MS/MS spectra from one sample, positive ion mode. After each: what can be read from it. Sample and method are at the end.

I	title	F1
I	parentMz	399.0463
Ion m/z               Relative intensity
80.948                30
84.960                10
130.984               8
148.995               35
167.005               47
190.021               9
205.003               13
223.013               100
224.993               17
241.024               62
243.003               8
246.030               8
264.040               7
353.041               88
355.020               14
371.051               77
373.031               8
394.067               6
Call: Losses from the precursor: CO to 371.051, CH2O2 to 353.041, C6H8O6 to 223.013. No confident formula. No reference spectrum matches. Collision energy 40.

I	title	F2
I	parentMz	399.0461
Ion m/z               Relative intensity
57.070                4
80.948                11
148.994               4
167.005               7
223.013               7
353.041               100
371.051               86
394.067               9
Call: Losses from the precursor: CO to 371.051, CH2O2 to 353.041. No confident formula. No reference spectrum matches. Collision energy 30.

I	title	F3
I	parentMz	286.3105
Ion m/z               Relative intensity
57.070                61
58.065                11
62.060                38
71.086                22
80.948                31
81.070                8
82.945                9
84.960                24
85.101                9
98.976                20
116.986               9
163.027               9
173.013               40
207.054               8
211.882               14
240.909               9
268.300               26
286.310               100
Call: Ion formula C18H40NO+; adduct and structure open. Collision energy 40.

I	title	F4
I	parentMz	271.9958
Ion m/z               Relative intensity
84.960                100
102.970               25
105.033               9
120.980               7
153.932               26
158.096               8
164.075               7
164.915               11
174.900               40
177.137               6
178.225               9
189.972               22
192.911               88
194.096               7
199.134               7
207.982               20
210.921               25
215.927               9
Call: Likely inorganic or metal-containing ion. Collision energy 40.

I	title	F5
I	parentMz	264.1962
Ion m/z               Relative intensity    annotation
58.065                100                   C3H8N+
84.960                14
178.226               5
Call: [M+H]+ of C16H25NO2; best candidate, uncertain: Tramadol, COc1cccc(C2(O)CCCCC2CN(C)C)c1. This scan alone may not settle the call. Collision energy 40.
Possible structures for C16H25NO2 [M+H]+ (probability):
52% Tramadol, COc1cccc(C2(O)CCCCC2CN(C)C)c1
11% CC1CCCC(CN(C)C)C1(O)c1cccc(O)c1
10% Desvenlafaxine, CN(C)CC(c1ccc(O)cc1)C1(O)CCCCC1
3% CC1CCC(CN(C)C)C(O)(c2cccc(O)c2)C1
24% other

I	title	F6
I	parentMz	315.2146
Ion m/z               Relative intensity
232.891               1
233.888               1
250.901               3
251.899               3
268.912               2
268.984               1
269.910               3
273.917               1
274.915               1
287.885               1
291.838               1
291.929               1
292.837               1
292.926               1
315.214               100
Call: Ion formula probably C15H32NaO5+. Another ion of the same compound would help confirm this. Collision energy 10.

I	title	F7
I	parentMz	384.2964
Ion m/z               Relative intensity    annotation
59.049                13                    C3H7O+
80.948                6
87.044                7                     C4H7O2+
103.076               100                   C5H11O2+
107.070               7                     C4H11O3+
128.986               7
134.074               6
163.133               9                     C8H19O3+
175.924               6
228.204               5
232.928               8
275.283               5
282.134               5
309.902               8
Call: Ion C18H42NO7+, likely [M+NH4]+ of C18H38O7; structure open. This scan alone may not settle the call. Collision energy 30.

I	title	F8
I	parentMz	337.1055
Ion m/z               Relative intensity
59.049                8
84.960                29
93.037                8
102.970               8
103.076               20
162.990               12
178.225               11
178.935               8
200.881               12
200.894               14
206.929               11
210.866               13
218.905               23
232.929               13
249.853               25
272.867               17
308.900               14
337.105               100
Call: Small ions: 103.076 C5H11O2+, 59.049 C3H7O+. No confident formula. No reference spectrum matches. Collision energy 30.

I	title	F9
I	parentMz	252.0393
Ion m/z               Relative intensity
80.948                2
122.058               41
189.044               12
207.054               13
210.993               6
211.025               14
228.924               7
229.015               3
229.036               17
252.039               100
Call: Likely inorganic or metal-containing ion. This scan alone may not settle the call. Collision energy 10.

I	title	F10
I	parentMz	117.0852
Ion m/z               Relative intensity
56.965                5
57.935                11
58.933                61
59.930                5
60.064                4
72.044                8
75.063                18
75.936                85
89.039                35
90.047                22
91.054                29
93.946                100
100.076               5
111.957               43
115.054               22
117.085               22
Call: No confident formula. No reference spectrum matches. Collision energy 50.

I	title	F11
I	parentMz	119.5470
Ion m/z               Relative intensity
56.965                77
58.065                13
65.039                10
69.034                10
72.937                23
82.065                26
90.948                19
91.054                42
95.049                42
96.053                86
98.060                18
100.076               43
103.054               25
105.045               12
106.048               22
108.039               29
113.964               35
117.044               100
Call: No confident formula. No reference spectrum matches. Collision energy 40.

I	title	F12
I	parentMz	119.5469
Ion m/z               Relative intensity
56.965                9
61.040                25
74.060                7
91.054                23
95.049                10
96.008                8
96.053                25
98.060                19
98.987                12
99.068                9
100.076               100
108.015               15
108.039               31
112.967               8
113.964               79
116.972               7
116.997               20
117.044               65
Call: No confident formula. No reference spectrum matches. Collision energy 15.

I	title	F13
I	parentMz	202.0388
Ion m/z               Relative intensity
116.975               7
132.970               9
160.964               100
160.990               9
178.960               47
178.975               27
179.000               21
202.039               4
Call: Likely inorganic or metal-containing ion. This scan alone may not settle the call. Collision energy 10.

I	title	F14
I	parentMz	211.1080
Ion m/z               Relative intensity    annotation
70.065                7                     C4H8N+
80.948                1
81.070                2                     C6H9+
83.086                1                     C6H11+
86.060                6                     C4H8NO+
95.086                3                     C7H11+
98.060                1                     C5H8NO+
109.101               2                     C8H13+
114.055               1                     C5H8NO2+ (C5H7NO lost)
119.086               1                     C9H11+ (CH4N2O3 lost)
119.957               7
133.101               1
134.097               7                     C9H12N+ (CH3NO3 lost)
147.117               1
155.086               1
169.101               1
175.148               2
211.108               100                   precursor
Call: Ion formula probably C10H15N2O3+. This spectrum alone may not be enough to confirm it. Collision energy 20.
Possible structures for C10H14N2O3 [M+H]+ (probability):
33% Cyclic-Pro-hyp, O=C1C2CC(O)CN2C(=O)C2CCCN12
67% other

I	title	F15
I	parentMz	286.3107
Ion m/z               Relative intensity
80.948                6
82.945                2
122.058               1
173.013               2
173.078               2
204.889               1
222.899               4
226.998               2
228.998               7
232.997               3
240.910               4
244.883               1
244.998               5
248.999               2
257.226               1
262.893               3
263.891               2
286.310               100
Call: Ion formula C18H40NO+; adduct and structure open. This scan alone may not settle the call. Collision energy 15.

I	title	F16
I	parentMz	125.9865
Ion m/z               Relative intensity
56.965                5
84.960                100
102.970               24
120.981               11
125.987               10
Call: Reads as calcium adduct ion (CaC3H4NO2+). Collision energy 20.

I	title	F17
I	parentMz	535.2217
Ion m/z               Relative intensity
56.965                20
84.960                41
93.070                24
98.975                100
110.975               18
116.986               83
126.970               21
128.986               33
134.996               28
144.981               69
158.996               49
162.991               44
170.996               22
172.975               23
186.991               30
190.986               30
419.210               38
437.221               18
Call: Small ions: 93.070 C7H9+. Formula candidates: C21H41N2NaO8PS+ 0.29. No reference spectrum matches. Collision energy 50.

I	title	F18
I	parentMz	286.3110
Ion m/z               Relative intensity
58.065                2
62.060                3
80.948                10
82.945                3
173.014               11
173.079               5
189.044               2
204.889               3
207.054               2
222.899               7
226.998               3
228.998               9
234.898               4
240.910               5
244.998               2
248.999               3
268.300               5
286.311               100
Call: Ion formula probably C18H40NO+. Collision energy 25.

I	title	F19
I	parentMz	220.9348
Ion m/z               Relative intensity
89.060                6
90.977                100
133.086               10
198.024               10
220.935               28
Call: No confident formula. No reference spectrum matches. Collision energy 10.

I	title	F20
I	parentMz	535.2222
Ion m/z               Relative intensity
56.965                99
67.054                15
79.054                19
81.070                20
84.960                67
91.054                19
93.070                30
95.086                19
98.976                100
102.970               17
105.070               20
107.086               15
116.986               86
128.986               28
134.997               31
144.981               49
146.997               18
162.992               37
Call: Small ions: 107.086 C8H11+, 105.070 C8H9+, 95.086 C7H11+, 93.070 C7H9+, 91.054 C7H7+, 81.070 C6H9+, 79.054 C6H7+, 67.054 C5H7+. Possible markers: 91.054 (benzyl or tropylium). No confident formula. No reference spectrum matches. Collision energy 80.

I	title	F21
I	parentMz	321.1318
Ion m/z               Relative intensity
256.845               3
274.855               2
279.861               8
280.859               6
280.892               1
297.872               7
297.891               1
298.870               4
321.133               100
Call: Ion formula probably C12H26KO7+. Another ion of the same compound would help confirm this. Collision energy 10.

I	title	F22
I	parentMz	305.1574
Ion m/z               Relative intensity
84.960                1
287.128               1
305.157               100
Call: Ion formula C12H26NaO7+; adduct and structure open. Another ion of the same compound would help confirm this. Collision energy 30.

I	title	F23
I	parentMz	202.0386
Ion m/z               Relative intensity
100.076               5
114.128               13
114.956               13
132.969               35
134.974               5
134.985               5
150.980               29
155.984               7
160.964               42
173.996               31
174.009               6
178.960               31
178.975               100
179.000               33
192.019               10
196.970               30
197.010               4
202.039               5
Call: Likely inorganic or metal-containing ion. Collision energy 15.

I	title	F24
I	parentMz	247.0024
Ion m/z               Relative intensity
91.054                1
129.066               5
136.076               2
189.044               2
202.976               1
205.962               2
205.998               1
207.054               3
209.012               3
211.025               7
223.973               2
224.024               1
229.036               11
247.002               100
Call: Likely inorganic or metal-containing ion. This scan alone may not settle the call. Collision energy 10.

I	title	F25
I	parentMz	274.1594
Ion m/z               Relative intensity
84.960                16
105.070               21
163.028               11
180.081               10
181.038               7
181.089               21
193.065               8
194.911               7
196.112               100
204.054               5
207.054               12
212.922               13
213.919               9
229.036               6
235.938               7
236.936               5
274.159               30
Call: Losses from the precursor: C6H6 to 196.112. Formula candidates: C20H20N+ 0.66. If right, neutral C20H19N, [M+H]+. Assuming C20H20N+: peaks explained: 196.112 C14H14N+, 180.081 C13H10N+, 105.070 C8H9+. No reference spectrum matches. Collision energy 30.

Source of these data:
Study organism: Homo sapiens
Data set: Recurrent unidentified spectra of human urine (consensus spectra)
